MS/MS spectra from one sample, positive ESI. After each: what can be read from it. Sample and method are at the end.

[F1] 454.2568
strong (>30%): 133.1013 [C10H13+] 155.0115 [C3H8O5P+] 189.1645 [C14H21+] 236.2376 [C16H30N+] 282.2439 [C17H32NO2+]
medium (5-30%): 119.0880 147.1192 149.1325 [C11H17+] 173.1315 175.1484 [C13H19+] 177.1639 [C13H21+] 187.1499 [C14H19+] 201.1641 [C15H21+] 283.2444
Which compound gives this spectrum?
Ion C20H41NO8P+, likely [M+H]+ of C20H40NO8P; structure open. A better scan would help confirm this. Observed at 5.9 min.

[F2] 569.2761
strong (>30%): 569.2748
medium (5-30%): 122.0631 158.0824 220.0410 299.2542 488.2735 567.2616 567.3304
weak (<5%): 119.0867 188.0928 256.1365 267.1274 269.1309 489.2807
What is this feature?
Small ions: 158.0824 C7H12NO3+, 119.0867 C9H11+. Observed at 5.9 min.

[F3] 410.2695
strong (>30%): 238.2538 [C16H32N+]
medium (5-30%): 98.9838 [H4O4P+] 155.0094 239.2572 256.2647 [C16H34NO+] 257.2672 336.2297 392.2552 410.2687 [precursor]
weak (<5%): 121.1011 [C9H13+] 123.0802 142.0267 189.1628 203.1750
Annotation?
Ion formula probably C19H41NO6P+. A better scan would help confirm this. Observed at 6.0 min.

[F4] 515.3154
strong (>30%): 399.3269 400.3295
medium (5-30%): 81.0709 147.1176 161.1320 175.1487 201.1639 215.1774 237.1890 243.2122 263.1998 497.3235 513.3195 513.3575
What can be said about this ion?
Small ions: 147.1176 C11H15+, 81.0709 C6H9+. Observed at 6.0 min.

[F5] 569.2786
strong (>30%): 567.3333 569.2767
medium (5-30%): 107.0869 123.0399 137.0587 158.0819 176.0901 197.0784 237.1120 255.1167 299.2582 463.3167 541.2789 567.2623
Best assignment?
Small ions: 107.0869 C8H11+. Observed at 6.1 min.

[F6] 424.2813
strong (>30%): 252.2690 [C17H34N+] 253.2721
medium (5-30%): 95.0868 [C7H11+] 109.1047 133.1027 [C10H13+] 149.1323 155.0109 [C3H8O5P+] 159.1181 [C12H15+] 175.1496 [C13H19+] 201.1301 270.2797 [C17H36NO+] 333.1696 350.2440 424.2863 [precursor]
What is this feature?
Likely the lipid LPE O-15:1 (C20H42NO6P, [M+H]+). A better scan would help confirm this. Observed at 6.2 min.

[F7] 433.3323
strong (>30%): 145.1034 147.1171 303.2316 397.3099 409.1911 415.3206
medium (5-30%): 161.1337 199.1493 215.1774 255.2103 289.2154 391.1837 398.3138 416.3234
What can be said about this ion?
Ion formula C27H45O4+; adduct and structure open. Observed at 6.4 min.

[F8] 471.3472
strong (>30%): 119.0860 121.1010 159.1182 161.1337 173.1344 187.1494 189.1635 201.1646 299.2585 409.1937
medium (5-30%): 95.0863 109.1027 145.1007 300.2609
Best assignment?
Ion formula probably C30H47O4+. Observed at 6.4 min.

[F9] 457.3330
strong (>30%): 119.0866 [C9H11+] 145.1011 [C11H13+] 161.1335 [C12H17+] 163.1478 173.1323 175.1498 [C13H19+] 187.1496 [C14H19+] 189.1650 [C14H21+] 201.1639 [C15H21+] 233.1540 [C15H21O2+] 313.2719 314.2784 393.3174 [C28H41O+ (loss of CH2O2 + H2O)] 455.3135
Annotation?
Ion C29H45O4+, likely [M+H]+ of C29H44O4; structure open. Observed at 6.4 min.
Candidates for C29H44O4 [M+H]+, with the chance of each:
  30-Norhederagenin, C=C1CCC2(C(=O)O)CCC3(C)C(=CCC4C5(C)CCC(O)C(C)(CO)C5CCC43C)C2C1 (13%)
  CC1CCCC2(C(=O)O)CCC3(C)C(=CCC4C5(C)CC(O)C(=O)C(C)(C)C5CCC43C)C12 (4%)
  not listed (83%)

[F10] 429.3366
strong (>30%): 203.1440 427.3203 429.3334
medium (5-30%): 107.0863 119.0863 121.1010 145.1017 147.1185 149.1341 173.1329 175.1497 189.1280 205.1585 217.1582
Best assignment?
Ion C28H45O3+, likely [M+H]+ of C28H44O3; structure open. Observed at 6.5 min.

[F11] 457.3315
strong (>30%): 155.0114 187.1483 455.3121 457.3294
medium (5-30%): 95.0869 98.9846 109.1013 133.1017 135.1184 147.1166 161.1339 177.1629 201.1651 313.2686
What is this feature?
Ion formula probably C29H45O4+. A better scan would help confirm this. Observed at 6.5 min.

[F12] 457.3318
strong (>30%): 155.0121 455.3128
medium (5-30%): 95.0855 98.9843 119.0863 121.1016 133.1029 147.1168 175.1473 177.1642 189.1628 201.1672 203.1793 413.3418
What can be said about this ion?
Ion formula probably C29H45O4+. A better scan would help confirm this. Observed at 6.6 min.

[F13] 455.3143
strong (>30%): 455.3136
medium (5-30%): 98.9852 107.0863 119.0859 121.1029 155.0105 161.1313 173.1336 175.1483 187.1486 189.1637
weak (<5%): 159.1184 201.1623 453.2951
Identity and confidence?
Small ions: 173.1336 C13H17+, 159.1184 C12H15+, 121.1029 C9H13+, 119.0859 C9H11+, 107.0863 C8H11+. Observed at 6.6 min.

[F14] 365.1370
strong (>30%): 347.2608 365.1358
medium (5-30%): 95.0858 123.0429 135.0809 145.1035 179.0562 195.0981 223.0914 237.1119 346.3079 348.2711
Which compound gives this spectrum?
Ion formula probably C20H22NaO5+. Observed at 6.7 min.

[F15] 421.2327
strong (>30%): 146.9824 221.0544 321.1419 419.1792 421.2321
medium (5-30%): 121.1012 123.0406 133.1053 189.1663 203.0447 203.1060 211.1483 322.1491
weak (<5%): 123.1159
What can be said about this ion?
Small ions: 121.1012 C9H13+. Observed at 6.7 min.

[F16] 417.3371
strong (>30%): 95.0867 [C7H11+] 109.1016 [C8H13+] 121.1020 [C9H13+] 133.1019 [C10H13+] 135.1181 [C10H15+] 145.1022 [C11H13+] 147.1178 [C11H15+] 149.1343 [C11H17+] 159.1185 [C12H15+] 161.1323 201.1653 [C15H21+] 215.1797 [C16H23+] 397.3102 399.3258
Which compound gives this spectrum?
Ion formula C27H45O3+; adduct and structure open. Class: Steroids and steroid derivatives. Observed at 7.0 min.
Candidates, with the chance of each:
  3beta,12alpha-Dihydroxy-5beta-cholestan-26-oic acid, CC(CCCC(C)C1CCC2C3CCC4CC(O)CCC4(C)C3CC(O)C12C)C(=O)O as [M+H-H2O]+ (7%)
  3beta,7beta-Dihydroxy-5beta-cholestan-26-oic acid, CC(CCCC(C)C1CCC2C3C(O)CC4CC(O)CCC4(C)C3CCC12C)C(=O)O as [M+H-H2O]+ (5%)
  3-hydroxy-5-cholestenoic acid, CC(CCCC(C)C1CCC2C3CC=C4CC(O)CCC4(C)C3CCC12C)C(=O)O as [M+H]+ (5%)
  not listed (83%)

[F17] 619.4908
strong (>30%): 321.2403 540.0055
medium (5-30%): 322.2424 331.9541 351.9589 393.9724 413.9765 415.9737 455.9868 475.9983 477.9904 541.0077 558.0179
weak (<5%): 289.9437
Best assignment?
Ion formula C36H68NaO6+; adduct and structure open. Some main peaks are unassigned, so the spectrum may be mixed. Observed at 7.2 min.

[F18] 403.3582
strong (>30%): 95.0867 [C7H11+] 109.1019 [C8H13+] 121.1021 [C9H13+] 133.1021 [C10H13+] 135.1180 [C10H15+] 145.1014 [C11H13+] 147.1165 149.1337 [C11H17+] 161.1330 [C12H17+] 163.1495 [C12H19+] 175.1498 [C13H19+] 201.1634 215.1794 385.3460
What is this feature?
Ion formula C27H47O2+; adduct and structure open. Class: Steroids and steroid derivatives. Observed at 7.2 min.
Candidates, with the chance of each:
  CC(CO)CCCC(C)C1CCC2C3CCC4CC(O)CCC4(C)C3CC(O)C12C as [M+H-H2O]+ (in silico) (6%)
  26-hydroxycholesterol, CC(CO)CCCC(C)C1CCC2C3CC=C4CC(O)CCC4(C)C3CCC12C as [M+H]+ (4%)
  CC(CO)CCCC(C)C1CCC2C3CC(O)C4CC(O)CCC4(C)C3CCC12C as [M+H-H2O]+ (4%)
  not listed (86%)

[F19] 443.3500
strong (>30%): 177.1646 [C13H21+]
medium (5-30%): 95.0862 [C7H11+] 107.0861 [C8H11+] 109.1023 [C8H13+] 121.1021 [C9H13+] 133.1019 [C10H13+] 147.1187 [C11H15+] 149.1332 [C11H17+] 163.1499 [C12H19+] 175.1475 178.1674 189.1634 203.1799 [C15H23+] 301.1811 [C19H25O3+]
Identity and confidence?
Ion C29H47O3+, likely [M+H]+ of C29H46O3; structure open. Class: Prenol lipids. Observed at 7.3 min.

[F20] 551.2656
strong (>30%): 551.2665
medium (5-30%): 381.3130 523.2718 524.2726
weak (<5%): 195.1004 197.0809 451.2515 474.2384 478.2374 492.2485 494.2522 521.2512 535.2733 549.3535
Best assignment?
Mass differences fit CO to 523.2718. Observed at 7.4 min.

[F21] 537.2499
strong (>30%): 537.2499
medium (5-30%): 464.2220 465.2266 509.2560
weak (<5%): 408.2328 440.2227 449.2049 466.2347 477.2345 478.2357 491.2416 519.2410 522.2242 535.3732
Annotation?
Mass differences fit H2O to 519.2410, CO to 509.2560. Candidate ion formulas, none certain: C33H31F2N4O+ 0.90. Top candidate: [M+H]+ of C33H30F2N4O. Under C33H31F2N4O+: main product ions: 519.2410 C33H29F2N4+, 509.2560 C32H31F2N4+, 477.2345 C32H30FN2O+, 466.2347 C32H30F2N+, 464.2220 C32H28F2N+, 449.2049 C30H26FN2O+, 440.2227 C30H28F2N+. Observed at 7.5 min.

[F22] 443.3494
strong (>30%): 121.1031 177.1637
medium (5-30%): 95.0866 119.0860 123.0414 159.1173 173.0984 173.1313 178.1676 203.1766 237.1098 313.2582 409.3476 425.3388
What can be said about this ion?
Small ions: 159.1173 C12H15+, 119.0860 C9H11+, 95.0866 C7H11+. Observed at 7.5 min.

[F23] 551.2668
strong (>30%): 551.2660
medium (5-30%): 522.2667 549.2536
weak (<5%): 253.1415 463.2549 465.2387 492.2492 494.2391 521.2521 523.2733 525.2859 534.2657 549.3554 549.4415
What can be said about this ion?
Ion formula probably C33H35N4O4+. Observed at 7.5 min.

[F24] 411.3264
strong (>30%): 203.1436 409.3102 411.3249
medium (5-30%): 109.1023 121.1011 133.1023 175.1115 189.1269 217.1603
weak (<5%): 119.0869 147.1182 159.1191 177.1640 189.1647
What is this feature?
Small ions: 147.1182 C11H15+, 133.1023 C10H13+, 121.1011 C9H13+, 119.0869 C9H11+, 109.1023 C8H13+. Candidate ion formulas, none certain: C26H44NaO2+ 0.09. Observed at 7.6 min.

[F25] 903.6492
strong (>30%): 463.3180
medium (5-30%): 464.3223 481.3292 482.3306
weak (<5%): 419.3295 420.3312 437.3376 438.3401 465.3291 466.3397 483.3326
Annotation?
Ion formula probably C58H88NaO6+. Another ion of the same compound would help confirm this. Observed at 7.7 min.

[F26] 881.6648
strong (>30%): 395.3311 [C28H43O+] 396.3350 441.3362
medium (5-30%): 177.1648 [C13H21+] 187.1487 [C14H19+] 189.1638 191.1446 [C13H19O+] 191.1801 [C14H23+] 203.1803 [C15H23+] 205.1600 [C14H21O+] 377.3193 383.2958 [C26H39O2+] 397.3469 [C28H45O+] 423.3260 [C29H43O2+]
Identity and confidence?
Ion formula probably C58H89O6+. Observed at 7.7 min.
Candidates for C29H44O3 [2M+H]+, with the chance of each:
  CC1C(=O)CCC2(C)C1CCC1(C)C2CC=C2C3CC(C)(C)CCC3(C(=O)O)CCC21C (21%)
  C=C1CCC2(C(=O)O)CCC3(C)C(=CCC4C5(C)CCC(O)C(C)C5CCC43C)C2C1C (5%)
  not listed (74%)

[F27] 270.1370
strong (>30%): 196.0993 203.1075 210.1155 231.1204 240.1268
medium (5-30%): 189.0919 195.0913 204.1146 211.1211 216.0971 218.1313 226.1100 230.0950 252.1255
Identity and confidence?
Mass differences fit CH2O to 240.1268, C2H4O2 to 210.1155. Observed at 7.9 min.

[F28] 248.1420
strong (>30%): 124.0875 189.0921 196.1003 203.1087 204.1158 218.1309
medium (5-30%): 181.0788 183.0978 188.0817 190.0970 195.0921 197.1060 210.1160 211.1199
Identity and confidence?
Likely calcium adduct ion: CaC9H24N2O3+. Observed at 8.0 min.

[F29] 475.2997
strong (>30%): 251.0489 [C12H12O4P+] 307.1097 [C16H20O4P+] 363.1728 [C20H28O4P+]
medium (5-30%): 123.0435 137.0560 147.1203 209.0748 219.1371 252.0529 308.1121 364.1750 419.2401 433.3221 473.3343
Which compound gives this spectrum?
Ion C28H44O4P+, likely [M+H]+ of C28H43O4P; structure open. Class: Organic phosphoric acids and derivatives. Observed at 8.1 min.
Candidates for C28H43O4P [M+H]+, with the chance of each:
  bis(2,4-ditert-butylphenyl) hydrogen phosphate, CC(C)(C)c1ccc(OP(=O)(O)Oc2ccc(C(C)(C)C)cc2C(C)(C)C)c(C(C)(C)C)c1 (30%)
  bis(2,6-ditert-butylphenyl) hydrogen phosphate, CC(C)(C)c1cccc(C(C)(C)C)c1OP(=O)(O)Oc1c(C(C)(C)C)cccc1C(C)(C)C (7%)
  CC(C)(C)CC(C)(C)c1ccc(OP(=O)(O)Oc2ccc(C(C)(C)CC(C)(C)C)cc2)cc1 (4%)
  bis(3,5-ditert-butylphenyl) hydrogen phosphate, CC(C)(C)c1cc(OP(=O)(O)Oc2cc(C(C)(C)C)cc(C(C)(C)C)c2)cc(C(C)(C)C)c1 (3%)
  not listed (56%)

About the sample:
Sample origin: Ceratotherium simum simum
MS platform: maXis
Preparation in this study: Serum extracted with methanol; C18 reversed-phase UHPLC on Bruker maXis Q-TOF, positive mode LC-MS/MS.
Run details: extract: methanol; material: serum
Study: SD Zoo - Rhino serum - 2020
Tags: Rhino, serum metabolome
Accession: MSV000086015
